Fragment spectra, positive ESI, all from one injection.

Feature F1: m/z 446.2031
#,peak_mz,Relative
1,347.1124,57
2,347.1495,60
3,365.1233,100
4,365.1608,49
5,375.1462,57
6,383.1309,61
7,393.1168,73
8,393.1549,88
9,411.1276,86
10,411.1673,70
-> C20H32NO10+; most likely C20H28O10 as [M+NH4]+. No structure assigned. Retention time: 4.4 min.

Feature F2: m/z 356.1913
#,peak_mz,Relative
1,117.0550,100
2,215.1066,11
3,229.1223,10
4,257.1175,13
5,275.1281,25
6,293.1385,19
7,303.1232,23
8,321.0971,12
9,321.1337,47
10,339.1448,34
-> [M+NH4]+ of C14H26O9; a weak lead is COC(=O)COCCOCCOCCOCCOCC(=O)OC or something close to it. Some main peaks are unassigned, so the spectrum may be mixed. Retention time: 4.8 min.

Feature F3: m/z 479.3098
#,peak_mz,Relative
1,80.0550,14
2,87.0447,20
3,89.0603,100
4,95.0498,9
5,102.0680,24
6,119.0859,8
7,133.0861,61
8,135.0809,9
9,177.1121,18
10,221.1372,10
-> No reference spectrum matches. No formula scored well. Fragments with one fitting formula: 135.0809 C9H11O+, 133.0861 C6H13O3+, 119.0859 C9H11+, 95.0498 C6H7O+, 89.0603 C4H9O2+, 87.0447 C4H7O2+. Retention time: 6.2 min.

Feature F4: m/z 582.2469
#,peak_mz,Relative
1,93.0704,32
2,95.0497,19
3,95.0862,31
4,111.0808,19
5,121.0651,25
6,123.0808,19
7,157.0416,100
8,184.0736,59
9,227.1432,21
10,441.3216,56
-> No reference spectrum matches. No formula scored well. Fragments with one fitting formula: 123.0808 C8H11O+, 121.0651 C8H9O+, 111.0808 C7H11O+, 95.0862 C7H11+, 95.0497 C6H7O+, 93.0704 C7H9+. Retention time: 10.0 min.

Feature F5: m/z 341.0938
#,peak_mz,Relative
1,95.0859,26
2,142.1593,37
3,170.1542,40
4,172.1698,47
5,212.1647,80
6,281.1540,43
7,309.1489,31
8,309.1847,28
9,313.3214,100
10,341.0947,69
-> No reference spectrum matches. No formula scored well. Fragments with one fitting formula: 95.0859 C7H11+. Retention time: 10.5 min.

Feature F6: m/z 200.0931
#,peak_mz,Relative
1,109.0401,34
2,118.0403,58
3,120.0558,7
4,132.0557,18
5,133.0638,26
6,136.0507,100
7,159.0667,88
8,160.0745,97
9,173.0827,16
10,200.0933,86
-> Ion formula C10H10N5+; adduct and structure open. (p = 0.93). Retention time: 11.5 min.
Assigned peaks: 118.0403 = C6H4N3+ loss of C4H6N2; 120.0558 = C6H6N3+ loss of C4H4N2; 132.0557 = C7H6N3+ loss of C3H4N2; 133.0638 = C7H7N3+•; 159.0667 = C8H7N4+ loss of C2H3N; 160.0745 = C8H8N4+•; 173.0827 = C9H9N4+ loss of HCN; 200.0933 = precursor

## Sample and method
Source given for the study: environmental samples
Instrument: Q Exactive
Preparation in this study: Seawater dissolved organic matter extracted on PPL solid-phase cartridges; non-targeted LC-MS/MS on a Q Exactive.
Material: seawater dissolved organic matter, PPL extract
Extract: PPL solid-phase extraction
Setting: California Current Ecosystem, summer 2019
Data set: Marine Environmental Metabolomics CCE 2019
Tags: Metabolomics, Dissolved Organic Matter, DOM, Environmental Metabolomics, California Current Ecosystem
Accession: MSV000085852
